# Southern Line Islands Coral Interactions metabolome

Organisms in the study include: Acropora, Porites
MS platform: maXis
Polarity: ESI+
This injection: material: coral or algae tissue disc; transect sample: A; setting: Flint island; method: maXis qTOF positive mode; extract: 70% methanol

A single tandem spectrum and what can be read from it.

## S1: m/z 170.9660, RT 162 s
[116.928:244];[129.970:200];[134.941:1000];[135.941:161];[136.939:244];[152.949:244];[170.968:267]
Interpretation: Reads as inorganic or metal-containing ion.
